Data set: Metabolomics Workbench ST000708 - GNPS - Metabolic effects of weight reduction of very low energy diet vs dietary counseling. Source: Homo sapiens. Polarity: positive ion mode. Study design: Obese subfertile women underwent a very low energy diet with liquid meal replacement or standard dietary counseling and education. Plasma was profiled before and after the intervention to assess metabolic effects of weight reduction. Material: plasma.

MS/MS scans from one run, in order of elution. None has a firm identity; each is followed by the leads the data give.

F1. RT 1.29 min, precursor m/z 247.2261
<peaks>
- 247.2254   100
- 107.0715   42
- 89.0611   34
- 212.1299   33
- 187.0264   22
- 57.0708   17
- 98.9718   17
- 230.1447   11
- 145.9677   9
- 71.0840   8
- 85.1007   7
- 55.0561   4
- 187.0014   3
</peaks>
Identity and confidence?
The ion is C14H31O3+. This ion alone may not settle the call.

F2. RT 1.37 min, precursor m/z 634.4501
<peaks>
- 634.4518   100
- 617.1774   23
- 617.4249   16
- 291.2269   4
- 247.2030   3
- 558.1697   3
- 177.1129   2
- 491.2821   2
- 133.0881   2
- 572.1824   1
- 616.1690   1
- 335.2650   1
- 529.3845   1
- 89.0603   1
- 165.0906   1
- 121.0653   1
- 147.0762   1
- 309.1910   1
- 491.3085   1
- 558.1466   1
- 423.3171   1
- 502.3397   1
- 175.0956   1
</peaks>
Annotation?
The ion is C33H64NO10+.

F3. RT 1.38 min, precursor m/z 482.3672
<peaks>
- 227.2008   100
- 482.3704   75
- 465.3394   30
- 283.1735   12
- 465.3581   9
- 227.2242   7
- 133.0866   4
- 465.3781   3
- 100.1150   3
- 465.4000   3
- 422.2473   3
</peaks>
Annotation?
[M+NH4]+ of C24H48O8; a weak lead is CCCCCCCCCCCC(=O)OCCOCCOCCOCCOCCOCCO or something close to it. Likely class: Fatty Acyls. (p = 0.65).
Fragment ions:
  482.3704 C24H52NO8+ precursor
  465.3394 C24H49O8+ loss of NH3
  283.1735 C12H27O7+ loss of C12H25NO
  227.2008 C14H27O2+
Structure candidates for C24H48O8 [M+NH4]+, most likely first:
  CCCCCCCCCCCC(=O)OCCOCCOCCOCCOCCOCCO: 0.65
  none of these: 0.35

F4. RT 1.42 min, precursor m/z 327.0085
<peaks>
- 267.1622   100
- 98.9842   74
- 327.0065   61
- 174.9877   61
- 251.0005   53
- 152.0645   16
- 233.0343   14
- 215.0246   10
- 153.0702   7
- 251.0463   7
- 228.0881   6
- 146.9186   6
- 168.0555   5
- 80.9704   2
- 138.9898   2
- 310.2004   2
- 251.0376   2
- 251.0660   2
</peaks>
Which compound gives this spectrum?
The ion is C9H19Cl3O4P+. A better scan would help confirm this.

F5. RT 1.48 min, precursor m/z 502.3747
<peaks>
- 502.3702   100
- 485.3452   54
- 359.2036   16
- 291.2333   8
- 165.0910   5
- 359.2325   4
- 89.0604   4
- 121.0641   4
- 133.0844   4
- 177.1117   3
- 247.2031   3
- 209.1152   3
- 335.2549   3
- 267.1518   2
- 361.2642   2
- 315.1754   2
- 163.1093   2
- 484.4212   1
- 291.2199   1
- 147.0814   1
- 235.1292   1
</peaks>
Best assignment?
Likely formula C27H48O7 ([M+NH4]+, ion C27H52NO7+). Likely class: Benzene and substituted derivatives. (p = 0.89).
Fragment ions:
  502.3702 C27H52NO7+ precursor
  485.3452 C27H49O7+ loss of NH3
  359.2036 C18H31O7+ loss of C9H21N
  209.1152 C12H17O3+
  165.0910 C10H13O2+
  121.0641 C8H9O+
Structure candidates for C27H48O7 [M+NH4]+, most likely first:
  CCCCCCC(C)(C)c1ccc(OCCOCCOCCOCCOCCOCCO)cc1: 0.13
  CCCCCCCCCc1ccc(OCCOCCOCCOCCOCCOCCO)cc1: 0.12
  none of these: 0.75

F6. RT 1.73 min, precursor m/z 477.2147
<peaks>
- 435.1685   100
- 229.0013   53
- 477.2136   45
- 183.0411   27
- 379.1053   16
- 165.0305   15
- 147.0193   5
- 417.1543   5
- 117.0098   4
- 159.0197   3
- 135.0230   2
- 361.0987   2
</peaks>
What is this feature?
Ion formula probably C22H39O7P2+. Likely class: Benzene and substituted derivatives. (p = 0.74).
Fragment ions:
  477.2136 C22H39O7P2+ precursor
  435.1685 C19H33O7P2+ loss of C3H6
  379.1053 C15H25O7P2+ loss of C7H14
  229.0013 C5H11O6P2+
  165.0305 C5H10O4P+
  147.0193 C5H8O3P+

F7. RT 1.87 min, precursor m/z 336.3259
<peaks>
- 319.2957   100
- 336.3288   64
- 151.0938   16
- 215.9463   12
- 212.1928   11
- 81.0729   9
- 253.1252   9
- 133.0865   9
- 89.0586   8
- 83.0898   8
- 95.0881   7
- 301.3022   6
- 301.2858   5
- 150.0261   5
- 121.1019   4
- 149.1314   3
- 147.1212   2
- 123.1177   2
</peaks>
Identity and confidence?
Fragments with one fitting formula: 133.0865 C6H13O3+, 89.0586 C4H9O2+. Formula: undetermined. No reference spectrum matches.

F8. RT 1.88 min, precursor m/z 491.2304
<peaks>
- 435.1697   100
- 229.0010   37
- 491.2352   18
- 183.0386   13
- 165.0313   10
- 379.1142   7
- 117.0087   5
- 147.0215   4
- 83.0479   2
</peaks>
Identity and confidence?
Ion formula probably C23H41O7P2+. (p = 0.59).
Fragment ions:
  491.2352 C23H41O7P2+ precursor
  435.1697 C19H33O7P2+ loss of C4H8
  229.0010 C5H11O6P2+
  165.0313 C5H10O4P+

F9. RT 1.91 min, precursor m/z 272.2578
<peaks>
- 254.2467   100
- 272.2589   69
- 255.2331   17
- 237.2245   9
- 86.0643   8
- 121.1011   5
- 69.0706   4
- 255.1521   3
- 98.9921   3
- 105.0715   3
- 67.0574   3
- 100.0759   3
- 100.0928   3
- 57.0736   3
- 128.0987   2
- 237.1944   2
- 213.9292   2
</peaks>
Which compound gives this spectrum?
Losses from the precursor: H2O to 254.2467. Candidate ion formulas, none certain: C16H34NO2+ 0.91. If right, neutral C16H33NO2, [M+H]+. Under C16H34NO2+: assigned ions: 254.2467 C16H32NO+, 121.1011 C9H13+, 69.0706 C5H9+. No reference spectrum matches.

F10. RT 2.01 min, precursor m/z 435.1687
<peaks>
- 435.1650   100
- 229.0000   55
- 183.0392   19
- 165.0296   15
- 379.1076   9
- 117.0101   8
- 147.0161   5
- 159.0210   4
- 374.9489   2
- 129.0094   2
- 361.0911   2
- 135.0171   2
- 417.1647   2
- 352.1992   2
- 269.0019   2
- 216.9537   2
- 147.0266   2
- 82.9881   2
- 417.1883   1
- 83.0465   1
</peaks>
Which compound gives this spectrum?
Ion formula probably C19H33O7P2+. A better scan would help confirm this.

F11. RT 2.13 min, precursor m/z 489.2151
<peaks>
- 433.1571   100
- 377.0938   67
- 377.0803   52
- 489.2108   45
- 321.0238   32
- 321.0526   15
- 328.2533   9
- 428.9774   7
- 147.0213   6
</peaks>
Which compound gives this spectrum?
Ion formula probably C23H39O7P2+. This ion alone may not settle the call.

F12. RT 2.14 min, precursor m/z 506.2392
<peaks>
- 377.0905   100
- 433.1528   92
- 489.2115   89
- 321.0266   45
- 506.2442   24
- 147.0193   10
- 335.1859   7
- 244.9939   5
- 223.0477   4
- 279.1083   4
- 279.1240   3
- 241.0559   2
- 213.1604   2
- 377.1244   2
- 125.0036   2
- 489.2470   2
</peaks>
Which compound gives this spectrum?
Likely formula C23H38O7P2 ([M+NH4]+, ion C23H42NO7P2+). (p = 0.81).
Fragment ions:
  506.2442 C23H42NO7P2+ precursor
  433.1528 C19H31O7P2+ loss of C4H11N
  377.0905 C15H23O7P2+ loss of C8H19N
  321.0266 C11H15O7P2+ loss of C12H27N
  223.0477 C4H17O6P2+
  147.0193 C5H8O3P+
Structure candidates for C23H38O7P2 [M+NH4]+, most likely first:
  CC(C)(C)c1cc(C(C)(C)C)c(OP2OCC3(CO2)COP(=O)(O)OC3)c(C(C)(C)C)c1 (in silico): 0.18
  none of these: 0.82

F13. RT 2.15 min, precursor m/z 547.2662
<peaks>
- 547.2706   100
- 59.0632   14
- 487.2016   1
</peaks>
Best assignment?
Ion formula probably C25H45N2O7P2+. This ion alone may not settle the call.

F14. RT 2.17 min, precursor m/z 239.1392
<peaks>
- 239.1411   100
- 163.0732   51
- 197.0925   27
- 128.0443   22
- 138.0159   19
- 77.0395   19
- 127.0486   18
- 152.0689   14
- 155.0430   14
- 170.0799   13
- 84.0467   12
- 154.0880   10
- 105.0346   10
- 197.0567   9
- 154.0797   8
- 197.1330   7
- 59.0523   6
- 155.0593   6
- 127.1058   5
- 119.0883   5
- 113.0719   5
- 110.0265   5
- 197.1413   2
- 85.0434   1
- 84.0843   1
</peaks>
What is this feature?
Losses from the precursor: C3H6 to 197.0925. Fragments with one fitting formula: 77.0395 C6H5+. Formula: undetermined. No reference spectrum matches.

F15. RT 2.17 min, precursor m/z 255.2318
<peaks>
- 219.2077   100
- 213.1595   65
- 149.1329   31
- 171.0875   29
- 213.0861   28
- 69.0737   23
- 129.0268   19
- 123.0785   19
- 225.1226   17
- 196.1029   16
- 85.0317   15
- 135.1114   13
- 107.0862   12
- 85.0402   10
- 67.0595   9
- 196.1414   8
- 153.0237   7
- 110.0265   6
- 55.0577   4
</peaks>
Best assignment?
The ion is C16H31O2+. A better scan would help confirm this.
